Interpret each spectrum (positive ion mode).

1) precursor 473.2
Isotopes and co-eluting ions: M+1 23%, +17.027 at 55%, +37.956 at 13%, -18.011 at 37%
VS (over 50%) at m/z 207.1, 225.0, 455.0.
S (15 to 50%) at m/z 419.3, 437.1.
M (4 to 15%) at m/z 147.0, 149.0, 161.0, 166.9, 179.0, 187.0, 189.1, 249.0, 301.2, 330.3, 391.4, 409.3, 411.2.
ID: Ion formula probably C22H33O11+. The call may need more than this one scan. tR 2807 s. Collision energy 35.

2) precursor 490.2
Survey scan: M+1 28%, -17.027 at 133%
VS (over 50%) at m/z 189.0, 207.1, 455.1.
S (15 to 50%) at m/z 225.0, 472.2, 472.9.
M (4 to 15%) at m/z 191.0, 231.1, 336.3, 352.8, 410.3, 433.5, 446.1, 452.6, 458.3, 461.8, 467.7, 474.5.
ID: Ion formula probably C22H36NO11+. The call may need more than this one scan. tR 2813 s. Collision energy 35.

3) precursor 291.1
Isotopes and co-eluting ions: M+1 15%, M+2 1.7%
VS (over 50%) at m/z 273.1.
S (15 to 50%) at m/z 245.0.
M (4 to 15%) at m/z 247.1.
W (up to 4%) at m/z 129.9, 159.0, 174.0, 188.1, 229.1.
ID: Ion formula probably C14H15N2O5+. The call may need more than this one scan. tR 2818 s. Collision energy 35.

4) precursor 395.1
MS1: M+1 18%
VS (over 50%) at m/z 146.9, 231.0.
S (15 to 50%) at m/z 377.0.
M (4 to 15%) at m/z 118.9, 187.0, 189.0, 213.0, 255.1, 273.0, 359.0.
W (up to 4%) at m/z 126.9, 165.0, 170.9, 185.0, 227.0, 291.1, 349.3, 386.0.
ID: Ion formula probably C18H19O10+. The call may need more than this one scan. tR 2888 s. Collision energy 35.

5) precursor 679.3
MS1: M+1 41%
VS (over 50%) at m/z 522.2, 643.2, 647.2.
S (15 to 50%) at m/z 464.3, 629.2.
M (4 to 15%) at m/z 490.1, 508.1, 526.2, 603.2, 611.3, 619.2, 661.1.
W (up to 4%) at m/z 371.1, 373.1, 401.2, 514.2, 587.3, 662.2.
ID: Ion formula probably C35H43N4O10+. The call may need more than this one scan. tR 2961 s. Collision energy 35.

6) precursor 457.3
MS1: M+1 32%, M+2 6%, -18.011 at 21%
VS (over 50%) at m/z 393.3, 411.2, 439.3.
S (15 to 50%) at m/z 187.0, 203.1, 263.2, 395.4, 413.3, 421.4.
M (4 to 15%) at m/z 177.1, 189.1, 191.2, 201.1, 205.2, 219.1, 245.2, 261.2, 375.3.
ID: Ion formula probably C29H45O4+. The call may need more than this one scan. tR 3116 s. Collision energy 35.

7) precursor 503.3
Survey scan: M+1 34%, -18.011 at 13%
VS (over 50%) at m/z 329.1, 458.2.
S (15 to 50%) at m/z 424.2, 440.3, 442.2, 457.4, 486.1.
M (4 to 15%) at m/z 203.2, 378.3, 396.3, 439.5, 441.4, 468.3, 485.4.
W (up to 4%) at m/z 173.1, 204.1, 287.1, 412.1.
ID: Ion formula probably C30H47O6+. The call may need more than this one scan. tR 3177 s. Collision energy 35.

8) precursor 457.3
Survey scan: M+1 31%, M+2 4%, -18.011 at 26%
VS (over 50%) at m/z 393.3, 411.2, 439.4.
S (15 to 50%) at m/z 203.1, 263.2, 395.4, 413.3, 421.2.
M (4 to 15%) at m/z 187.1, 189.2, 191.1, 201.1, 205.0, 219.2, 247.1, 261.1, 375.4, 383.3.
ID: Ion formula probably C29H45O4+. The call may need more than this one scan. tR 3281 s. Collision energy 35.

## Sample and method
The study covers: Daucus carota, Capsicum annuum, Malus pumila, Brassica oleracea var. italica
Mass spectrometer: LTQ-FT (Thermo Fisher Scientific)
This injection: isolate: KDRI2022_SE62_KP013; organism: Spinacia oleracea; tissue: shoot
Project: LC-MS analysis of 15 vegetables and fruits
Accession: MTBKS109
